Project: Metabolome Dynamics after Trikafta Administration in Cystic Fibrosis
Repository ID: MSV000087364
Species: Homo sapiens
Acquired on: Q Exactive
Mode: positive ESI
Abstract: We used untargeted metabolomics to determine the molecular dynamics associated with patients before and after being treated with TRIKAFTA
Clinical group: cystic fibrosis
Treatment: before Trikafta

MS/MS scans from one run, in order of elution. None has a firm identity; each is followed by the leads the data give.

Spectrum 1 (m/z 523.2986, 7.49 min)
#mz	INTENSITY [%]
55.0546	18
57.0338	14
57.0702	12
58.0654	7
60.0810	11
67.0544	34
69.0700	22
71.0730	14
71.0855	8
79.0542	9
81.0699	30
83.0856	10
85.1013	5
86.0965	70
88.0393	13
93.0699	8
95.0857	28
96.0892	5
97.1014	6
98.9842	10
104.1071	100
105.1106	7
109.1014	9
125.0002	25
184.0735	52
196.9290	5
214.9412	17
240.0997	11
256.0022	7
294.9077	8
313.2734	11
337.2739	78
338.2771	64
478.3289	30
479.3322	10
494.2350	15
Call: By mass alone: 109.1014 C8H13+, 104.1071 C5H14NO+, 97.1014 C7H13+, 95.0857 C7H11+, 93.0699 C7H9+, 88.0393 C3H6NO2+, 86.0965 C5H12N+, 85.1013 C6H13+, 83.0856 C6H11+, 81.0699 C6H9+, 79.0542 C6H7+, 71.0855 C5H11+, 69.0700 C5H9+, 67.0544 C5H7+, 60.0810 C3H10N+, 58.0654 C3H8N+, 57.0702 C4H9+, 57.0338 C3H5O+, 55.0546 C4H7+. Commonly read as 104.1071 (choline), though other structures fit.

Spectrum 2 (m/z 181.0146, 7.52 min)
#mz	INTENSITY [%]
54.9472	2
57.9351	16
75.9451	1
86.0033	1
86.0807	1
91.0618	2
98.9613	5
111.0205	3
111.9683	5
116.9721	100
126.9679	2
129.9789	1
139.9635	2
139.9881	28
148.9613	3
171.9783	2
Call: Reads as inorganic or metal-containing ion.

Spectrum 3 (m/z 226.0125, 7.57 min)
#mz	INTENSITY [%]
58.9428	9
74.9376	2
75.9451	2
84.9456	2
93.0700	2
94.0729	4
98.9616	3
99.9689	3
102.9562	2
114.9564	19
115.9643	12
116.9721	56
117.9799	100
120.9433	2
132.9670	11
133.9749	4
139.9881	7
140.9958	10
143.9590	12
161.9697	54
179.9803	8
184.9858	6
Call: Reads as inorganic or metal-containing ion.

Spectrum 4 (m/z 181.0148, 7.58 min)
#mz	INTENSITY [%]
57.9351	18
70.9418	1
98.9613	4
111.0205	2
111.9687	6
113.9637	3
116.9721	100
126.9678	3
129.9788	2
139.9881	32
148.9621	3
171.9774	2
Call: Reads as inorganic or metal-containing ion.

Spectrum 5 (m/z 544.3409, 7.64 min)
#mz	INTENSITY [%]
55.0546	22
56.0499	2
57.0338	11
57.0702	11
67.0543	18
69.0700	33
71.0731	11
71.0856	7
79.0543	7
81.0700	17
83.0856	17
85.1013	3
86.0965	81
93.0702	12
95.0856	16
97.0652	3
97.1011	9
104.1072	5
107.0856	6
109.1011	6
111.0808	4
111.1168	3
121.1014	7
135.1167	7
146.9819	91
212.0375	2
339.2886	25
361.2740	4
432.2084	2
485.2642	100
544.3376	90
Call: Probably LPC 18:1, C26H52NO7P, as [M+Na]+.
Annotated peaks: m/z 55.0546 C4H7+; m/z 57.0338 C3H5O+; m/z 57.0702 C4H9+; m/z 67.0543 C5H7+; m/z 69.0700 C5H9+; m/z 71.0856 C5H11+; m/z 79.0543 C6H7+; m/z 81.0700 C6H9+; m/z 83.0856 C6H11+; m/z 86.0965 C5H12N+; m/z 93.0702 C7H9+; m/z 95.0856 C7H11+; m/z 97.1011 C7H13+; m/z 104.1072 C5H14NO+; m/z 107.0856 C8H11+; m/z 109.1011 C8H13+; m/z 121.1014 C9H13+; m/z 135.1167 C10H15+; m/z 146.9819 C2H5NaO4P+; m/z 361.2740 C23H37O3+ loss of C3H15NNaO4P; m/z 485.2642 C23H43NaO7P+ loss of C3H9N; m/z 544.3376 C26H52NNaO7P+ precursor

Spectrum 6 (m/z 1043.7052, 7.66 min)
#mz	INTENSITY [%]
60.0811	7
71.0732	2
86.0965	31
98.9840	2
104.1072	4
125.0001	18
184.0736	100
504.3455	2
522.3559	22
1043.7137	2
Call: Probably LPC 18:1, C26H52NO7P, as [2M+H]+. This ion alone may not settle the call.
Annotated peaks: m/z 60.0811 C3H10N+; m/z 86.0965 C5H12N+; m/z 104.1072 C5H14NO+; m/z 125.0001 C2H6O4P+; m/z 184.0736 C5H15NO4P+; m/z 1043.7137 C52H105N2O14P2+ precursor

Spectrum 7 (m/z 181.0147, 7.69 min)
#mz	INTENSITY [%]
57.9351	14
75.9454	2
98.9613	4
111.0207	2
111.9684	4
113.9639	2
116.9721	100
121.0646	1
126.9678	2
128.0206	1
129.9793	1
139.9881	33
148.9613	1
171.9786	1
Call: Reads as inorganic or metal-containing ion.

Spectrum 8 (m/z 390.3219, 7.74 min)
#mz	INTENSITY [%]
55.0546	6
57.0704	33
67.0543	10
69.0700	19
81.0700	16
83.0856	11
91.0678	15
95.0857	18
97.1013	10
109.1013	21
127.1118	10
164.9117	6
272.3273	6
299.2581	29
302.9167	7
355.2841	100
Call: Tentatively the lipid MG 18:1;O (C21H40O5, [M+NH4]+).
Annotated peaks: m/z 55.0546 C4H7+; m/z 57.0704 C4H9+; m/z 67.0543 C5H7+; m/z 69.0700 C5H9+; m/z 81.0700 C6H9+; m/z 83.0856 C6H11+; m/z 95.0857 C7H11+; m/z 97.1013 C7H13+; m/z 109.1013 C8H13+; m/z 127.1118 C8H15O+; m/z 299.2581 C18H35O3+ loss of C3H9NO2; m/z 355.2841 C21H39O4+ loss of H2O + NH3
